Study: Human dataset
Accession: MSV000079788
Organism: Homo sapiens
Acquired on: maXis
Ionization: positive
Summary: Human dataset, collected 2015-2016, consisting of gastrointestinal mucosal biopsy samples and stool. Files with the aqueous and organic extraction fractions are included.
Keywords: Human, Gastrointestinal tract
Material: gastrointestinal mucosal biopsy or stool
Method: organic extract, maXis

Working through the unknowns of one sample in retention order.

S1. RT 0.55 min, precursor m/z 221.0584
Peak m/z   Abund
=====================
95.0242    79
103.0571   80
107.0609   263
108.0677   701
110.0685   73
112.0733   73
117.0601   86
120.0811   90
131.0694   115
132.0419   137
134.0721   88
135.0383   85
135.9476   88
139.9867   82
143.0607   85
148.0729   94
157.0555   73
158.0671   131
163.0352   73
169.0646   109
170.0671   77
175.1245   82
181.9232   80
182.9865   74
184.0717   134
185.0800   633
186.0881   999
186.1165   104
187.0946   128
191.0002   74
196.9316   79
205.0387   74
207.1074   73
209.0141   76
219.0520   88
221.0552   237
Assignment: Composition C10H10ClN4+; not identified further. This scan alone may not settle the call. Much of the strong signal is not assigned to this ion.

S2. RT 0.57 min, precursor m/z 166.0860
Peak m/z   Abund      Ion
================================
91.0548    87         C7H7+ (C2H5NO2 lost)
102.0460   50
103.0547   999        C8H7+ (CH5NO2 lost)
104.0573   112
107.0481   54
118.0662   42
119.0736   31
120.0811   994        C8H10N+ (CH2O2 lost)
121.0849   134
Assignment: [M+H]+ of C9H11NO2; best candidate, uncertain: Phenylalanine, NC(Cc1ccccc1)C(=O)O. Estimated probability 0.66.
Candidates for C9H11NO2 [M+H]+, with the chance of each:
- Phenylalanine, NC(Cc1ccccc1)C(=O)O 0.66
- other 0.34

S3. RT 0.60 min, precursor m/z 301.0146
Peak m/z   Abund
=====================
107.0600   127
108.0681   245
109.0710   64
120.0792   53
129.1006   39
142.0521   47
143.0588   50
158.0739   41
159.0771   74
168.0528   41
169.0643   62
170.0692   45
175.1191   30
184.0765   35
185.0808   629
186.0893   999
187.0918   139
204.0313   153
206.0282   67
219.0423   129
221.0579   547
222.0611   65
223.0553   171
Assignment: Mass differences fit SO3 to 221.0579. Formula: undetermined. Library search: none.

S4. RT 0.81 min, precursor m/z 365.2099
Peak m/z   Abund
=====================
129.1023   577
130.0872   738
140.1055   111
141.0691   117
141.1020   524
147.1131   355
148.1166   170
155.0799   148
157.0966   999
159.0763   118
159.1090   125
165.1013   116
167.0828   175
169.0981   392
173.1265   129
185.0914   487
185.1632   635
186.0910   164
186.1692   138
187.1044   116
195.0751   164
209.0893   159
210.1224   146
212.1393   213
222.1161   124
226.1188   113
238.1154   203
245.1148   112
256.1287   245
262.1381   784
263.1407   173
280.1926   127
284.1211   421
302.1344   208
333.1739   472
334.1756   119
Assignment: Fragments with one fitting formula: 159.0763 C6H11N2O3+, 141.0691 C11H9+, 129.1023 C6H13N2O+. Formula: undetermined. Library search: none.

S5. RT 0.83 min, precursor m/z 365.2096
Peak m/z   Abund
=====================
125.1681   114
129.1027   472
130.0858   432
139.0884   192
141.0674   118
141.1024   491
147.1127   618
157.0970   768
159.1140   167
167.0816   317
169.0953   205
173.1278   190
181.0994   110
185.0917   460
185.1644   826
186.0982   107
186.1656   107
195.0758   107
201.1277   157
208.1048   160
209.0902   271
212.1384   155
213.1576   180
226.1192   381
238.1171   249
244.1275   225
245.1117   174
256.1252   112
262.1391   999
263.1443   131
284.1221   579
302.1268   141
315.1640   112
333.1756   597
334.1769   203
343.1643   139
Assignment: Fragments with one fitting formula: 147.1127 C6H15N2O2+, 141.1024 C7H13N2O+, 129.1027 C6H13N2O+. Formula: undetermined. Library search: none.

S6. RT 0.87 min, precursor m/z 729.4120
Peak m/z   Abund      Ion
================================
111.0466   62
129.1023   117        C6H13N2O+
130.0844   72
141.1019   70         C7H13N2O+
147.1125   134        C6H15N2O2+
157.0973   172        C7H13N2O2+
169.1037   86
185.0896   133
185.1659   215
213.1590   166        C11H21N2O2+
245.1083   50
256.1306   105        C12H14N7+
262.1379   386
263.1429   149
284.1224   396
285.1306   52
300.1931   96
302.1378   58         C17H20NO4+
327.2029   68
333.1774   159
343.1642   56
371.1550   152
379.2349   59
412.2183   79
430.2270   999
431.2320   193
433.2419   50
499.2455   59         C16H35N8O10+
517.2596   362
518.2690   149        C23H40N3O10+
622.0173   57
630.3494   95
631.3565   51
711.4050   53         C32H55N8O10+ (H2O lost)
712.4077   52
729.4119   970        C32H57N8O11+ precursor
Assignment: C32H57N8O11+; most likely C32H56N8O11 as [M+H]+. No structure assigned. Estimated probability 0.77.
Candidates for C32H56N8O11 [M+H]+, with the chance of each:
- CC(C)CC(NC(=O)C(N)C(C)C)C(=O)NC(CO)C(=O)N1CCCC1C(=O)NC(C)C(=O)NC(CC(=O)O)C(=O)NC(CCCCN)C(=O)O 0.30
- CCC(C)C(NC(=O)C(N)C(C)C)C(=O)NC(CO)C(=O)N1CCCC1C(=O)NC(C)C(=O)NC(CC(=O)O)C(=O)NC(CCCCN)C(=O)O (in silico) 0.03
- other 0.67

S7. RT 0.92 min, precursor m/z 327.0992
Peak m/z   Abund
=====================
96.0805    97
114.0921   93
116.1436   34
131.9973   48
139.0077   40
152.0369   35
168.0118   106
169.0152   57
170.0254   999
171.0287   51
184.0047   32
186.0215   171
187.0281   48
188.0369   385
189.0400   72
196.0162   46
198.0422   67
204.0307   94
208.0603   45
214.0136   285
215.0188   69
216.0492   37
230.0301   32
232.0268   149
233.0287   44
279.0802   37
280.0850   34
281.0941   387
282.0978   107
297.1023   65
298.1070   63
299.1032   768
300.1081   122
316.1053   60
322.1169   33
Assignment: Mass differences fit CH2O2 to 281.0941. Fragments with one fitting formula: 114.0921 C6H12NO+, 96.0805 C6H10N+. Formula: undetermined. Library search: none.

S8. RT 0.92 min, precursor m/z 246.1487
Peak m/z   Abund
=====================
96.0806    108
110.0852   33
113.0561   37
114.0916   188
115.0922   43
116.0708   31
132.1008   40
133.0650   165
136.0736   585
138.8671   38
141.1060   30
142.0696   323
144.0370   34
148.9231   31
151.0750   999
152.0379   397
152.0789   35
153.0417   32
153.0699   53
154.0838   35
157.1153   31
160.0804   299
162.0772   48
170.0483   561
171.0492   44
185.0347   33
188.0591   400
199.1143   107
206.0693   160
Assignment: Fragments with one fitting formula: 114.0916 C6H12NO+, 96.0806 C6H10N+. Formula: undetermined. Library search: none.

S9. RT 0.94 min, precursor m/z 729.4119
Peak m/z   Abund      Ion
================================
130.0880   39
141.1048   45
147.1133   110        C6H15N2O2+
152.0564   36         C5H6N5O+
157.0971   47         C7H13N2O2+
169.0964   48         C8H13N2O2+
185.0915   109        C8H13N2O3+
185.1636   92
186.1261   30
213.1595   97         C11H21N2O2+
238.1174   74
245.1135   40
256.1294   72
262.1398   232
262.1888   32
282.1801   30         C14H24N3O3+
284.1223   264
285.1252   42
300.1913   70
302.1339   40         C12H20N3O6+
333.1728   94
371.1550   156
389.1580   32
412.2201   52         C18H30N5O6+
430.2274   732
431.2287   137
432.2273   47
468.2809   30
499.2510   61
517.2597   295
518.2625   88
519.2664   39
583.3138   34
630.3401   57
711.4086   36
729.4099   999        C32H57N8O11+ precursor
Assignment: C32H57N8O11+; most likely C32H56N8O11 as [M+H]+. No structure assigned. Estimated probability 0.77.
Candidates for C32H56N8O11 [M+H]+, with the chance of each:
- CC(C)CC(NC(=O)C(N)C(C)C)C(=O)NC(CO)C(=O)N1CCCC1C(=O)NC(C)C(=O)NC(CC(=O)O)C(=O)NC(CCCCN)C(=O)O 0.30
- CCC(C)C(NC(=O)C(N)C(C)C)C(=O)NC(CO)C(=O)N1CCCC1C(=O)NC(C)C(=O)NC(CC(=O)O)C(=O)NC(CCCCN)C(=O)O (in silico) 0.03
- other 0.67

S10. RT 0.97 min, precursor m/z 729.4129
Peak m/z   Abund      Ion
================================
130.0850   47
139.0914   47
141.1014   70         C7H13N2O+
147.1137   49         C6H15N2O2+
157.0962   89         C7H13N2O2+
169.0974   100        C8H13N2O2+
185.0923   127        C8H13N2O3+
185.1631   92
213.1586   148
226.1214   59
238.1192   51         C11H16N3O3+
244.1320   82
256.1257   96         C6H18N5O6+
262.1391   345        C10H20N3O5+
284.1228   231
300.1894   125        C9H26N5O6+
302.1319   54
308.1649   53         C20H22NO2+
326.1723   45
333.1767   160
343.1535   56
355.1985   58
371.1554   236
372.1642   50
389.1722   55
412.2160   99
430.2282   999
431.2303   310
432.2412   50         C13H34N7O9+
499.2469   162        C16H35N8O10+
517.2595   423
518.2661   161
519.2686   48
583.3057   48
711.4030   66         C32H55N8O10+ (H2O lost)
729.4115   994        C32H57N8O11+ precursor
Assignment: C32H57N8O11+; most likely C32H56N8O11 as [M+H]+. No structure assigned. Estimated probability 0.77.
Candidates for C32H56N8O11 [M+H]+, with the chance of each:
- CC(C)CC(NC(=O)C(N)C(C)C)C(=O)NC(CO)C(=O)N1CCCC1C(=O)NC(C)C(=O)NC(CC(=O)O)C(=O)NC(CCCCN)C(=O)O 0.30
- CCC(C)C(NC(=O)C(N)C(C)C)C(=O)NC(CO)C(=O)N1CCCC1C(=O)NC(C)C(=O)NC(CC(=O)O)C(=O)NC(CCCCN)C(=O)O (in silico) 0.03
- other 0.67

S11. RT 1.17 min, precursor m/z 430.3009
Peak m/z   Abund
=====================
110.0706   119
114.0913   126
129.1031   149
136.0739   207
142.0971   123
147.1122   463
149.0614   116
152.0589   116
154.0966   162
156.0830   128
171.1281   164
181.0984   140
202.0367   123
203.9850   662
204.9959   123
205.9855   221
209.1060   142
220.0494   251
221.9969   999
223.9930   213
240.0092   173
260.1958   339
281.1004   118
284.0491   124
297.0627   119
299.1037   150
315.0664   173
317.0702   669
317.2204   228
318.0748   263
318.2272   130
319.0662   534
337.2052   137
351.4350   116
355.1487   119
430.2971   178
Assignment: Fragments with one fitting formula: 154.0966 C7H12N3O+, 147.1122 C6H15N2O2+, 142.0971 C6H12N3O+, 129.1031 C6H13N2O+, 110.0706 C5H8N3+. Formula: undetermined. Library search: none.

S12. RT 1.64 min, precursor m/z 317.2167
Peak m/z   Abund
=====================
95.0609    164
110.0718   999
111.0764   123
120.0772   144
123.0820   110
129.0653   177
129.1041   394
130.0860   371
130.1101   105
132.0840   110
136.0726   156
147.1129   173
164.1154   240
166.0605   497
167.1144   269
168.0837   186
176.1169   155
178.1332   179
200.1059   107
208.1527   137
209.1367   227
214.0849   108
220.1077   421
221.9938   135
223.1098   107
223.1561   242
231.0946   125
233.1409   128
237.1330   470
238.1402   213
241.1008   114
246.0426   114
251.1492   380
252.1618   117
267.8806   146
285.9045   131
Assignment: Fragments with one fitting formula: 147.1129 C6H15N2O2+, 129.0653 C5H9N2O2+, 95.0609 C5H7N2+. Formula: undetermined. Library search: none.

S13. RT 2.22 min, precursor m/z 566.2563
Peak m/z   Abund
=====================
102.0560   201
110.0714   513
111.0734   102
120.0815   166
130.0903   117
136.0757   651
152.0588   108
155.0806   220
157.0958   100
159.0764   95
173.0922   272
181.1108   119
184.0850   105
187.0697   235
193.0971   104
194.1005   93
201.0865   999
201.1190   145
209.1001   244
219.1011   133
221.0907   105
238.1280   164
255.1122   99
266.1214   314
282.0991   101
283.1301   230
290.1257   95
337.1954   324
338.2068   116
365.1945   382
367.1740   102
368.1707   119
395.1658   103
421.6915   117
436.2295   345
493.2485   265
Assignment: Fragments with one fitting formula: 159.0764 C6H11N2O3+, 120.0815 C8H10N+. Commonly read as 120.0815 (phenylalanine immonium), though other structures fit. Formula: undetermined. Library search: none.

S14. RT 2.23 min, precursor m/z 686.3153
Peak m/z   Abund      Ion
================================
101.1098   39
102.0534   37
127.0857   82         C6H11N2O+
129.0983   49
147.1137   86         C6H15N2O2+
155.0816   198        C7H11N2O2+
174.0593   56
178.9805   34
183.0697   37
226.1535   240        C9H18N6O+•
244.1642   422
245.1662   90
252.1306   52         C7H18N5O5+
270.1090   45
270.1461   45
271.1501   36
272.1526   39
301.1871   278        C13H25N4O4+
301.2321   38
302.1881   73
343.7339   37
398.1763   35
398.2379   999
399.2408   337
400.2406   62
418.8938   45
425.1390   35
513.2643   35
514.2666   42
515.2694   43
520.0029   40
540.0003   43
558.6877   35
622.0226   53
663.3268   36
686.3157   481        C29H48N7O10S+ precursor
Assignment: C29H48N7O10S+; most likely C29H47N7O10S as [M+H]+. No structure assigned. Estimated probability 0.90.
Candidates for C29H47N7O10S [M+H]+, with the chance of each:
- CSCCC(NC(C)=O)C(=O)NC(CC(=O)O)C(=O)N1CCCC1C(=O)NCC(=O)N1CCCC1C(=O)NC(CCCCN)C(=O)O (in silico) 0.21
- other 0.79

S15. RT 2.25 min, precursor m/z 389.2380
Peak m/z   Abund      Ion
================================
96.0418    167
110.0700   209
113.0722   278
120.0802   217        C8H10N+
124.1110   198
129.0664   205        C5H9N2O2+
129.1034   668
131.0809   405        C5H11N2O2+
141.0659   999        C6H9N2O2+
145.0594   185
147.0779   205
147.1111   363
149.0228   223        C8H5O3+
155.0892   188
159.0773   558        C6H11N2O3+
165.1019   280        C9H13N2O+
166.0591   192
184.1114   164        C13H14N+
187.1439   685        C9H19N2O2+
195.1141   200
197.1274   173        C10H17N2O2+
209.0909   185        C10H13N2O3+
225.1639   177
226.1523   331
231.1702   649        C11H23N2O3+
232.1718   228
239.1510   190        C11H19N4O2+
241.1286   200        C10H17N4O3+
244.1257   291
254.1493   480        C12H20N3O3+
257.1848   185        C13H25N2O3+
261.1474   225
273.1288   171
287.1798   183
310.1699   228
318.1902   169        C15H28NO6+ (C2H5N3 lost)
Assignment: Best ion formula, uncertain: C17H33N4O6+. Estimated probability 0.55.
